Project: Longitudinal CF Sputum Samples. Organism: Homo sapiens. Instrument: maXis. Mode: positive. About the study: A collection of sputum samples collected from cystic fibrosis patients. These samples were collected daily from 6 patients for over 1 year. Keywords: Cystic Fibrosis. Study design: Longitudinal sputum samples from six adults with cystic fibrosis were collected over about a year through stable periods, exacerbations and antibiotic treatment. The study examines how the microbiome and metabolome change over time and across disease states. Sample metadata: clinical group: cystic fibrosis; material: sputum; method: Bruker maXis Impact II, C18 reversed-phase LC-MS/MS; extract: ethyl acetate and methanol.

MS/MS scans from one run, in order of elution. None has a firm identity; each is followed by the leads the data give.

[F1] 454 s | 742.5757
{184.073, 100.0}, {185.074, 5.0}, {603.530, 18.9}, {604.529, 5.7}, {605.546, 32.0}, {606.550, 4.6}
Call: C42H81NO7P+; most likely C42H80NO7P as [M+H]+. No structure assigned. This scan alone may not settle the call.
Assigned peaks: m/z 604.529 C38H70NO4+

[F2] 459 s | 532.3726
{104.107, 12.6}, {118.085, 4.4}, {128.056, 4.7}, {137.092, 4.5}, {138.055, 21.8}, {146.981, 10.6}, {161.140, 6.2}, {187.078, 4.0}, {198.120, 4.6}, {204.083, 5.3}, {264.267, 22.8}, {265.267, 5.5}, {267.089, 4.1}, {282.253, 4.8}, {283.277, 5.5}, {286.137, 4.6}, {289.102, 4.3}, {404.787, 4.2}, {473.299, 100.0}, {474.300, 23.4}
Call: A weak lead: LPC O-18:0, C26H56NO6P, [M+Na]+.
Assigned peaks: m/z 104.107 C5H14NO+; m/z 138.055 C7H8NO2+; m/z 146.981 C2H5NaO4P+; m/z 264.267 C16H35NNa+; m/z 473.299 C23H47NaO6P+ (C3H9N lost)

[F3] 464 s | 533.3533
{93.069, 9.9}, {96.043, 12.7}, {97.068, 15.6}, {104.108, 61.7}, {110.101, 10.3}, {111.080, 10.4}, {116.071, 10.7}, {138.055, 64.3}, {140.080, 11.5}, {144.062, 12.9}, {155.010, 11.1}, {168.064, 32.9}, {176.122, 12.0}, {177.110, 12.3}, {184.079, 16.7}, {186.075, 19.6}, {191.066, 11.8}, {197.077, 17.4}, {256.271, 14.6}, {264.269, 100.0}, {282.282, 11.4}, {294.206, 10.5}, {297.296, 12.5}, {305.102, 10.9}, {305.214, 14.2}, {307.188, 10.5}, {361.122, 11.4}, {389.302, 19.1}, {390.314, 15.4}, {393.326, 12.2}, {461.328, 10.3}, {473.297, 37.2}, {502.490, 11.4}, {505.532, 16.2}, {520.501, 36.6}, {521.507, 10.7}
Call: By mass alone: 138.055 C7H8NO2+, 116.071 C5H10NO2+, 111.080 C7H11O+.

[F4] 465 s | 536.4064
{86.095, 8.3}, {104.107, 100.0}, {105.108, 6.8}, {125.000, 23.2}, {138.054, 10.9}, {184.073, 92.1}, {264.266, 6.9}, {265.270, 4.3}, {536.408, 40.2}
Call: A weak lead: LPC O-20:1, C28H58NO6P, [M+H]+.
Assigned peaks: m/z 104.107 C5H14NO+; m/z 125.000 C2H6O4P+; m/z 138.054 C7H8NO2+; m/z 536.408 C28H59NO6P+ (precursor)

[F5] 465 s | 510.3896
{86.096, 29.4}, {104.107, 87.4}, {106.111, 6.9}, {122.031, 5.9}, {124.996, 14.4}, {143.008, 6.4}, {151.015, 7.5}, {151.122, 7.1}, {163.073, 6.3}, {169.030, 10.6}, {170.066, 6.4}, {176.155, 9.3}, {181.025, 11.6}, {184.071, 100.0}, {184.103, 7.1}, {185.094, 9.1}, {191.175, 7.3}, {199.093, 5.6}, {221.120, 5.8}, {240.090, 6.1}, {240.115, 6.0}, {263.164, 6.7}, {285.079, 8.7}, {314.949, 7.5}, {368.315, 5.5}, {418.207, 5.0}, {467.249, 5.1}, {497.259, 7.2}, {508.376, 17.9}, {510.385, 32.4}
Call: The ion is C26H57NO6P+.

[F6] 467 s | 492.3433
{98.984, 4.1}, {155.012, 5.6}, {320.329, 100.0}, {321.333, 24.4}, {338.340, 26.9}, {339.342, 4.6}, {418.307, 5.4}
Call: The ion is C25H51NO6P+.

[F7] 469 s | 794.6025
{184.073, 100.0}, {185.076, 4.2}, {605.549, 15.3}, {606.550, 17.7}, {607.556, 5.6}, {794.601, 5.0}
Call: Tentative composition C44H86NNaO7P+. Another ion of the same compound would help confirm this.

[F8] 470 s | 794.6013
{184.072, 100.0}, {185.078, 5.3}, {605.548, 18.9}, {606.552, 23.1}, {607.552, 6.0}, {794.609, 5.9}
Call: Tentative composition C44H86NNaO7P+. Another ion of the same compound would help confirm this.

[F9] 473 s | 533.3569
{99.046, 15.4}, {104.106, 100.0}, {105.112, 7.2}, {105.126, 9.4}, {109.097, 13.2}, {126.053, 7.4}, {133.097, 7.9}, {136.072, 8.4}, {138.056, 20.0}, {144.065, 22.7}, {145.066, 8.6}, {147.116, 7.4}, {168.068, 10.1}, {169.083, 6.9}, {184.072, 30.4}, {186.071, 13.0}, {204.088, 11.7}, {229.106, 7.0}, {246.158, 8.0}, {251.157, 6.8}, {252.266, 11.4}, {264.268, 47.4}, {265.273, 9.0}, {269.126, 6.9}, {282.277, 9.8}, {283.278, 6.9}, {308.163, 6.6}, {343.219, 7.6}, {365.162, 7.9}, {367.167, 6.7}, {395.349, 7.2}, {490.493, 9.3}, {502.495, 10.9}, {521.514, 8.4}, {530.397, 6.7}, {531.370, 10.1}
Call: By mass alone: 147.116 C11H15+, 144.065 C6H10NO3+, 133.097 C5H13N2O2+.

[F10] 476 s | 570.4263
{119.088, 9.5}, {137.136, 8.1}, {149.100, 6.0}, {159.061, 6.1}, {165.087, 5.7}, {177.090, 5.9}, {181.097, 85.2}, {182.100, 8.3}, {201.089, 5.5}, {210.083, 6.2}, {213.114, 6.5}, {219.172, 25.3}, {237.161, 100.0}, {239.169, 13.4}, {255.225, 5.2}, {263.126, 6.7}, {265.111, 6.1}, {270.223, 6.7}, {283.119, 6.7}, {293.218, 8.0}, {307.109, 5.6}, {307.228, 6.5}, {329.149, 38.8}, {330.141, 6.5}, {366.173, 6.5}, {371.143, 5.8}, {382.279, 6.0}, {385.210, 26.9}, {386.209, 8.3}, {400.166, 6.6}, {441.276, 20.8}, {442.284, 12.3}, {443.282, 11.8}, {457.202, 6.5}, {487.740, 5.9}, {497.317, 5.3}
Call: Tentative composition C34H56N3O4+. Another ion of the same compound would help confirm this.
Assigned peaks: m/z 165.087 C5H13N2O4+; m/z 177.090 C11H13O2+; m/z 181.097 C9H13N2O2+; m/z 219.172 C13H21N3+•; m/z 329.149 C18H21N2O4+; m/z 441.276 C26H37N2O4+; m/z 442.284 C26H38N2O4+•

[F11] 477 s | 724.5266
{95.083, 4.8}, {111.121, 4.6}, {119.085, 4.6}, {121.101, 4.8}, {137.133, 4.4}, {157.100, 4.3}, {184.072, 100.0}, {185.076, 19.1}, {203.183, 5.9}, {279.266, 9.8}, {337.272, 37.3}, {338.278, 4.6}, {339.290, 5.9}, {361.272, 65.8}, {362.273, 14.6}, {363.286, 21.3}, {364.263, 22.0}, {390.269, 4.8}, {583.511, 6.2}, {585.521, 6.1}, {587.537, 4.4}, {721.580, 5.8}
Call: The ion is C41H75NO7P+.

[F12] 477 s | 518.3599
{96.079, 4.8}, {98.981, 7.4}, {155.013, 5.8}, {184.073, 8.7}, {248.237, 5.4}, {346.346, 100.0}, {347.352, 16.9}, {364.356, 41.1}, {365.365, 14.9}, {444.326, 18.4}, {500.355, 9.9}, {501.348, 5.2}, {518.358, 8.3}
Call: Tentative composition C27H53NO6P+. This scan alone may not settle the call.
Assigned peaks: m/z 248.237 C17H30N+; m/z 346.346 C24H44N+; m/z 364.356 C24H46NO+; m/z 518.358 C27H53NO6P+ (precursor)

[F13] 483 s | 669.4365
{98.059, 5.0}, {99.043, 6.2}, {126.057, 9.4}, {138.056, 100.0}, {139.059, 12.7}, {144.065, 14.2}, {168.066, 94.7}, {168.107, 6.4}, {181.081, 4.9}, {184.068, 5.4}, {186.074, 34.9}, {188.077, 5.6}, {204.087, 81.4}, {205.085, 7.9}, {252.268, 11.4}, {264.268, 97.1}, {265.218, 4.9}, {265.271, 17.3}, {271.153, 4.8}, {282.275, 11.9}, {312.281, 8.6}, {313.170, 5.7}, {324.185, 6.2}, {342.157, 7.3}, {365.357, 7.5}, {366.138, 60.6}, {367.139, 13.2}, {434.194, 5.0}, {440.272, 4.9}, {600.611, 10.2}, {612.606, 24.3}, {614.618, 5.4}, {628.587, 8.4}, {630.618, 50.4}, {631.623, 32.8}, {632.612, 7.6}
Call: By mass alone: 168.066 C8H10NO3+, 144.065 C6H10NO3+.

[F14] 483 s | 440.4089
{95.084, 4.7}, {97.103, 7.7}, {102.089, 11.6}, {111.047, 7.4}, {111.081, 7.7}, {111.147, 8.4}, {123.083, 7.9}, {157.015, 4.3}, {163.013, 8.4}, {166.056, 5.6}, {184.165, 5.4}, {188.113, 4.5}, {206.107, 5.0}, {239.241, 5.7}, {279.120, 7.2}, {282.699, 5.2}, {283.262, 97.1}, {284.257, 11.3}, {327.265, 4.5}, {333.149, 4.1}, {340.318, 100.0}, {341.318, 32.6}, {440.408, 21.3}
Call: The ion is C27H54NO3+. This scan alone may not settle the call.

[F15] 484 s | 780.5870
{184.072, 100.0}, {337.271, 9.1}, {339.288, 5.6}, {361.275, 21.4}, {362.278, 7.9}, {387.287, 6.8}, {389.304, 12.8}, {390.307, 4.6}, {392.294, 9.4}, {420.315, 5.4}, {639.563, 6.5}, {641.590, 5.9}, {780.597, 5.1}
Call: Tentative composition C45H83NO7P+. This scan alone may not settle the call.
Assigned peaks: m/z 339.288 C21H39O3+; m/z 389.304 C25H41O3+; m/z 392.294 C27H38NO+; m/z 780.597 C45H83NO7P+ (precursor)
